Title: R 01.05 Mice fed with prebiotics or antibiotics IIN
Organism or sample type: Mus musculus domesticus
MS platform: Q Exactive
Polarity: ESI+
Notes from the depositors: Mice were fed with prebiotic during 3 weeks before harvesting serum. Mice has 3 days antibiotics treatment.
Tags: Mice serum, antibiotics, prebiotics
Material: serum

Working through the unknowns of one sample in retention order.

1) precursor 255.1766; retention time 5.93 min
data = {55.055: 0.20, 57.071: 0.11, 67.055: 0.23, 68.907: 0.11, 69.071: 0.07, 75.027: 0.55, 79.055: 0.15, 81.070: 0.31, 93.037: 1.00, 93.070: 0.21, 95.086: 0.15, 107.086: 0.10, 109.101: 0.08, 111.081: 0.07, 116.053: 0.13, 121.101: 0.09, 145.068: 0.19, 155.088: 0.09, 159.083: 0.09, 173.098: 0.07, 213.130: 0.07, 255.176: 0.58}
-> By mass alone: 121.101 C9H13+, 109.101 C8H13+, 107.086 C8H11+, 95.086 C7H11+, 93.070 C7H9+, 81.070 C6H9+, 79.055 C6H7+, 69.071 C5H9+, 67.055 C5H7+, 57.071 C4H9+, 55.055 C4H7+. Tentative formulas, best first: C15H27OS+ 0.38. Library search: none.

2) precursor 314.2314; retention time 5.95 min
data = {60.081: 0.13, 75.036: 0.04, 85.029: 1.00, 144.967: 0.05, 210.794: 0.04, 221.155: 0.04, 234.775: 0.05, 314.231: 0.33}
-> Best ion formula, uncertain: C17H32NO4+. Class: Fatty Acyls.
Peak assignments: 60.081: C3H10N+ | 85.029: C4H5O2+ | 314.231: C17H32NO4+ precursor

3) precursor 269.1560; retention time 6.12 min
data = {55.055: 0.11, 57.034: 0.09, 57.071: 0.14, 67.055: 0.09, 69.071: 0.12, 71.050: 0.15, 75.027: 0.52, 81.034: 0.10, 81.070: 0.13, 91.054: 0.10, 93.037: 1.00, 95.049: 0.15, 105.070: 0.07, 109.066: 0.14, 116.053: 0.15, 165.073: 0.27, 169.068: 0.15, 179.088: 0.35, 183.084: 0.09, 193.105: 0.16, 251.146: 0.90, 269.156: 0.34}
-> Neutral losses: H2O to 251.146. Tentative formulas, best first: C15H25O2S+ 0.55. Assuming C15H25O2S+: fragments: 251.146 C15H23OS+, 193.105 C12H17S+, 183.084 C10H15OS+, 179.088 C11H15S+, 169.068 C9H13OS+, 165.073 C10H13S+, 109.066 C7H9O+, 105.070 C8H9+, 95.049 C6H7O+, 93.037 C3H9OS+, 91.054 C7H7+, 81.070 C6H9+, 81.034 C5H5O+, 75.027 C3H7S+, 71.050 C4H7O+, 69.071 C5H9+, 67.055 C5H7+, 57.071 C4H9+, 57.034 C3H5O+, 55.055 C4H7+. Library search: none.

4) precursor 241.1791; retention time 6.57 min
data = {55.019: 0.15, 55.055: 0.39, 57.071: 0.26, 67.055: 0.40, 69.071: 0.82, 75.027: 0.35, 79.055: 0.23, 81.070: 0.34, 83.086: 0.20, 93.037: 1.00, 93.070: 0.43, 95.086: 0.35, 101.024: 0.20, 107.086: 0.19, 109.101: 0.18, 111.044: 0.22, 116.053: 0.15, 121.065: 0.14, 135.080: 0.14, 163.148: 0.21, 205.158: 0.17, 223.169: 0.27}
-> The ion is C14H25O3+.
Peak assignments: 55.019: C3H3O+ (C11H22O2 lost) | 55.055: C4H7+ (C10H18O3 lost) | 57.071: C4H9+ (C10H16O3 lost) | 67.055: C5H7+ (C9H18O3 lost) | 69.071: C5H9+ (C9H16O3 lost) | 79.055: C6H7+ (C8H18O3 lost) | 81.070: C6H9+ (C8H16O3 lost) | 83.086: C6H11+ (C8H14O3 lost) | 93.070: C7H9+ (C7H16O3 lost) | 95.086: C7H11+ (C7H14O3 lost) | 101.024: C4H5O3+ (C10H20 lost) | 107.086: C8H11+ (C6H14O3 lost) | 109.101: C8H13+ (C6H12O3 lost) | 111.044: C6H7O2+ (C8H18O lost) | 121.065: C8H9O+ (C6H16O2 lost) | 163.148: C12H19+ (C2H6O3 lost) | 205.158: C14H21O+ (2 H2O lost) | 223.169: C14H23O2+ (H2O lost)

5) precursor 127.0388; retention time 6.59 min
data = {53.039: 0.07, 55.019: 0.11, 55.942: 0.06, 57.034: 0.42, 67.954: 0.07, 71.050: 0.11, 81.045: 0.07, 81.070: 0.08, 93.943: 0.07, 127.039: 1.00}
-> Best ion formula, uncertain: C6H7O3+.
Peak assignments: 53.039: C4H5+ (C2H2O3 lost) | 55.019: C3H3O+ (C3H4O2 lost) | 57.034: C3H5O+ (C3H2O2 lost) | 71.050: C4H7O+ (C2O2 lost) | 127.039: C6H7O3+ precursor

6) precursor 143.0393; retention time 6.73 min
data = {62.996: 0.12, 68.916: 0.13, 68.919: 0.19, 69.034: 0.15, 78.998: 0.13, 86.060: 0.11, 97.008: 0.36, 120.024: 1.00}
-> By mass alone: 69.034 C4H5O+. Formula: undetermined. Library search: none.

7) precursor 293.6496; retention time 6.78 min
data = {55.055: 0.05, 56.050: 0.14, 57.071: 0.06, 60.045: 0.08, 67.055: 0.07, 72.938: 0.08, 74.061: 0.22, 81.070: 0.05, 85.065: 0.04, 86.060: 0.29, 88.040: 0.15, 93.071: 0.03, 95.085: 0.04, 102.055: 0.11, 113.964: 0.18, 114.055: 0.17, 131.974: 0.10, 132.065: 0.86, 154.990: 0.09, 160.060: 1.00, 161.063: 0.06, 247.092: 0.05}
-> By mass alone: 88.040 C3H6NO2+, 86.060 C4H8NO+, 74.061 C3H8NO+, 67.055 C5H7+, 60.045 C2H6NO+, 57.071 C4H9+, 56.050 C3H6N+. Formula: undetermined. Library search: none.

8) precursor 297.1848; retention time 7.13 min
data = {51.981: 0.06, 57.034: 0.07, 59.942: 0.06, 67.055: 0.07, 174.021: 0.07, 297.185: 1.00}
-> Best ion formula, uncertain: C20H25O2+.
